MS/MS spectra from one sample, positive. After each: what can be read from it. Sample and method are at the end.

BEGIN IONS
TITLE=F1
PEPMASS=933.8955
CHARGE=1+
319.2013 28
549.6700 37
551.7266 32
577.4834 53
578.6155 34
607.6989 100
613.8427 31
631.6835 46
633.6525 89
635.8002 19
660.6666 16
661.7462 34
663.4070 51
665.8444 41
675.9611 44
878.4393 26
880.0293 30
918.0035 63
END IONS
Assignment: Tentative composition C59H117N2O5+. This ion alone may not settle the call. It comes off at 73.1 min.

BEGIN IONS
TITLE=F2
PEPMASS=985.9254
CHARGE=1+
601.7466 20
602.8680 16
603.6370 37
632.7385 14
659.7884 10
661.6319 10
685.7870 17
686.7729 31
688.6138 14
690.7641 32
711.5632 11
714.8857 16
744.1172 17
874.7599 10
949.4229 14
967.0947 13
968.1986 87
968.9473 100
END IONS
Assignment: Tentative composition C63H121N2O5+. This ion alone may not settle the call. It comes off at 73.1 min.

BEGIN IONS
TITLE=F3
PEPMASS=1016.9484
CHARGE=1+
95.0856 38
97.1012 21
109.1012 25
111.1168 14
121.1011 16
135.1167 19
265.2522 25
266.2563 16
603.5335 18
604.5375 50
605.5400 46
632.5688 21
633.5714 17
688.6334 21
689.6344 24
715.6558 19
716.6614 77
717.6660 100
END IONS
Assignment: Composition C65H124NO6+; not identified further. Likely class: Glycerolipids. What was isolated is the M+2 isotope of that ion. It comes off at 73.1 min.

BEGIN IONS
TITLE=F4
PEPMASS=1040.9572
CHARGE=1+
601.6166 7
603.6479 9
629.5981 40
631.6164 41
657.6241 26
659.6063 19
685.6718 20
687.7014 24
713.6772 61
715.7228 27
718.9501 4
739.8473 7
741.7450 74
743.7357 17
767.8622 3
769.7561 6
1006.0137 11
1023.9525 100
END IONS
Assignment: Tentative composition C67H126NO6+. It comes off at 73.2 min.
Peak formulas, by exact mass: 685.6718 C43H89O5+; 687.7014 C47H91O2+; 713.6772 C48H89O3+; 741.7450 C51H97O2+; 1023.9525 C67H125NO5+•

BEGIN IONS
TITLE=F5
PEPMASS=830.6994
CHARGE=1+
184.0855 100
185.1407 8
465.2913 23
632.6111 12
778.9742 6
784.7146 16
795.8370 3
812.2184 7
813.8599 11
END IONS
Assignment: Tentative composition C48H97NO7P+. A better scan would help confirm this. It comes off at 73.3 min.

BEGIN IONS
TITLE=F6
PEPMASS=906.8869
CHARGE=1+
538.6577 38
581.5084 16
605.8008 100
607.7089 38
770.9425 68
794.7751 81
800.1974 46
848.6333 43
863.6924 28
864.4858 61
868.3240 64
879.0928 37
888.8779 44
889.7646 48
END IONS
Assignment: Tentative composition C58H116NO5+. A better scan would help confirm this. It comes off at 73.3 min.

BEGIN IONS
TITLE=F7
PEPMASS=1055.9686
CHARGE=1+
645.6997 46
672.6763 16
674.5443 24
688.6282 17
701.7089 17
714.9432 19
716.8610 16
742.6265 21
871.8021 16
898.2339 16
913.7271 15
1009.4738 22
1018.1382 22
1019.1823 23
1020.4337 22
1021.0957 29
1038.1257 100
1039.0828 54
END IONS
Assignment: Tentative composition C67H127N2O6+. This ion alone may not settle the call. It comes off at 73.4 min.

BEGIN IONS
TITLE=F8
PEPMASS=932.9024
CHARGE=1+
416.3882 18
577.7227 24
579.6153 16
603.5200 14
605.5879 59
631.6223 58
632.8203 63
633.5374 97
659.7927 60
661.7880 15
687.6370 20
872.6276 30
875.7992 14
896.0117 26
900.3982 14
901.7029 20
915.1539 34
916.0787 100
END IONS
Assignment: Tentative composition C60H118NO5+. A better scan would help confirm this. It comes off at 73.4 min.

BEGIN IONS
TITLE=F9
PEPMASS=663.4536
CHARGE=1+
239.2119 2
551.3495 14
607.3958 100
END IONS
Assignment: Composition C42H64O4P+; not identified further. A better scan would help confirm this. It comes off at 73.4 min.

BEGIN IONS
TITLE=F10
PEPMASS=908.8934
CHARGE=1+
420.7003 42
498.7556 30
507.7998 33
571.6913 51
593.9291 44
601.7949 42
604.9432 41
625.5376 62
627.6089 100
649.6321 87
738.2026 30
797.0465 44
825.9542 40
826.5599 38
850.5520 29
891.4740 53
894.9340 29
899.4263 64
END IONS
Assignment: Tentative composition C58H116NO5+. What was isolated is the M+2 isotope of that ion. It comes off at 73.5 min.

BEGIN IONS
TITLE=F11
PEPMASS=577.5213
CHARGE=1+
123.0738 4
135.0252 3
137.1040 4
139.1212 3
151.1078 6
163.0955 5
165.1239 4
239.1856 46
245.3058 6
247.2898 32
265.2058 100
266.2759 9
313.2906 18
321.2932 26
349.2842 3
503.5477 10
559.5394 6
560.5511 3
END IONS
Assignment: Composition C37H69O4+; not identified further. A better scan would help confirm this. It comes off at 73.5 min.

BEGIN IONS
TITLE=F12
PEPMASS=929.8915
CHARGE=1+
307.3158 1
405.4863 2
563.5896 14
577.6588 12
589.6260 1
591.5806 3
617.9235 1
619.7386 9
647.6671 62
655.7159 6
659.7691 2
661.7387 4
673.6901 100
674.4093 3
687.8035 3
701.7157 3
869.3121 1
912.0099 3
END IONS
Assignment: Tentative composition C61H117O5+. A better scan would help confirm this. It comes off at 73.6 min.

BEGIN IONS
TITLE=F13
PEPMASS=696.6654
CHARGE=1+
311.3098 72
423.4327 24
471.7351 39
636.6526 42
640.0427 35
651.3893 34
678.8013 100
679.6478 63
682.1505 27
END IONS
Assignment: Tentative composition C47H86NO2+. A better scan would help confirm this. It comes off at 73.6 min.

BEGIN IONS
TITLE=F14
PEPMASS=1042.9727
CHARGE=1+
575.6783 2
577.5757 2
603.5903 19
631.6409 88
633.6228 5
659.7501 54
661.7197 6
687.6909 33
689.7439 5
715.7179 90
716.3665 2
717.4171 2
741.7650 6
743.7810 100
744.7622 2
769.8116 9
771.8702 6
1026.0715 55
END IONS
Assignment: Tentative composition C67H128NO6+. It comes off at 73.7 min.

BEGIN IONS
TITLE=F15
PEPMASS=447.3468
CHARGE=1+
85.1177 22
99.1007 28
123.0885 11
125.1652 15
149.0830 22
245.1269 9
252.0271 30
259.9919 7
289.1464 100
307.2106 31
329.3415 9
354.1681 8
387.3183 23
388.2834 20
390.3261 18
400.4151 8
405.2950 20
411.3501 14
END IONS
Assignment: Tentative composition C28H47O4+. A better scan would help confirm this. It comes off at 73.7 min.

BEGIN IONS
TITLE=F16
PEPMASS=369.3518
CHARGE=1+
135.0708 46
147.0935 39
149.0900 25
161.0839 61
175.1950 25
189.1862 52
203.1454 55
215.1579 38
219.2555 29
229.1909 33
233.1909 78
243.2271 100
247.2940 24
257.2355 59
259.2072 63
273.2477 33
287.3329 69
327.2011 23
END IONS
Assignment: Composition C27H45+; not identified further. A better scan would help confirm this. Much of the strong signal is not assigned to this ion. It comes off at 73.7 min.

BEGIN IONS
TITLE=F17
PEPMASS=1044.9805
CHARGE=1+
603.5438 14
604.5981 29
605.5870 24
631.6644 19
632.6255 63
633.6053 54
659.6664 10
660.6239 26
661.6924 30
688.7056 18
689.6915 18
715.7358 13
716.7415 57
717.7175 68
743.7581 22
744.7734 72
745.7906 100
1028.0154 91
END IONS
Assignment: Composition C67H128NO6+; not identified further. What was isolated is the M+2 isotope of that ion. It comes off at 73.7 min.

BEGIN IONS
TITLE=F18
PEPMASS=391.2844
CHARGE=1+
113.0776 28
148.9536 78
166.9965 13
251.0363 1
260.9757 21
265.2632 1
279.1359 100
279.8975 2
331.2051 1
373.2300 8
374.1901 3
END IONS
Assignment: Tentative composition C24H39O4+. A better scan would help confirm this. Much of the strong signal is not assigned to this ion. It comes off at 73.8 min.

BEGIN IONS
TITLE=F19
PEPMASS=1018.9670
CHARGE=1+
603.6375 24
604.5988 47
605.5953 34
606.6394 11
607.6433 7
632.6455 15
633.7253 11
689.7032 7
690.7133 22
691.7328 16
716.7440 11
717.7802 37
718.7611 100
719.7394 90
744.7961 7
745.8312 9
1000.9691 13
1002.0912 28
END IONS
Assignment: Tentative composition C65H126NO6+. What was isolated is the M+2 isotope of that ion. It comes off at 73.8 min.

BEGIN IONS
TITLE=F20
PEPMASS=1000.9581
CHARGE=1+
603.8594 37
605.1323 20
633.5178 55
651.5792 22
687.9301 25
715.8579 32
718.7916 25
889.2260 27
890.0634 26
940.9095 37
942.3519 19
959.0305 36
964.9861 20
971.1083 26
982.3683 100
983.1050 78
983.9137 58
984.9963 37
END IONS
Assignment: Tentative composition C65H126NO5+. A better scan would help confirm this. It comes off at 73.9 min.

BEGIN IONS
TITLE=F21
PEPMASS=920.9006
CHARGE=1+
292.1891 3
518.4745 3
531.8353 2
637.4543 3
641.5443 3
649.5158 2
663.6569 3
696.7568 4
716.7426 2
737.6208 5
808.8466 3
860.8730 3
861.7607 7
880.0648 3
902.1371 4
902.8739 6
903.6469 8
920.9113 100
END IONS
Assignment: Tentative composition C59H118NO5+. A better scan would help confirm this. It comes off at 74.0 min.

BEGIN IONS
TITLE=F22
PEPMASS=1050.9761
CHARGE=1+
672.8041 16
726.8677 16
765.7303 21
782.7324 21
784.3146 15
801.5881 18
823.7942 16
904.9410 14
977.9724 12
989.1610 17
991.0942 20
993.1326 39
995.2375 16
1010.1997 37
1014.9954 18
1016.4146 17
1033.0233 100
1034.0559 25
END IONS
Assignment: Tentative composition C69H128NO5+. This ion alone may not settle the call. It comes off at 74.0 min.

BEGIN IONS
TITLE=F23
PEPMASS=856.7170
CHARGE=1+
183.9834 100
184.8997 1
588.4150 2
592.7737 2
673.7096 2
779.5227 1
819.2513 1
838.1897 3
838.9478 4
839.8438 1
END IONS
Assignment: Tentative composition C50H99NO7P+. A better scan would help confirm this. Much of the strong signal is not assigned to this ion. It comes off at 74.1 min.

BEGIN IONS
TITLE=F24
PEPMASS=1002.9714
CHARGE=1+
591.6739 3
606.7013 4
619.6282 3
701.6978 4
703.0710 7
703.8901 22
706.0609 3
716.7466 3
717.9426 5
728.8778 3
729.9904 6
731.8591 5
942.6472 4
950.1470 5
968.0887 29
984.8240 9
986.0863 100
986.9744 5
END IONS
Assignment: Tentative composition C65H126NO5+. What was isolated is the M+2 isotope of that ion. It comes off at 74.1 min.

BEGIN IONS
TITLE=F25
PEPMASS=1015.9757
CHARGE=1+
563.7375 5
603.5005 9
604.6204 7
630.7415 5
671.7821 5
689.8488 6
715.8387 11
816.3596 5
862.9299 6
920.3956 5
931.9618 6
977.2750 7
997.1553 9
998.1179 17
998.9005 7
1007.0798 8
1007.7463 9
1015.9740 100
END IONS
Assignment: Tentative composition C65H127N2O5+. This ion alone may not settle the call. It comes off at 74.2 min.

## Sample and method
Organism: Homo sapiens
Mass spectrometer: LTQ Orbitrap Velos
Material: cultured lung cells, lipid extract
Treatment: mock infection
Extract: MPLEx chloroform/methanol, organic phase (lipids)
Strain: Calu-3
Time: 48 h
Method: lipidomics LC-MS/MS, positive mode, C18 column, LTQ Orbitrap Velos
Study: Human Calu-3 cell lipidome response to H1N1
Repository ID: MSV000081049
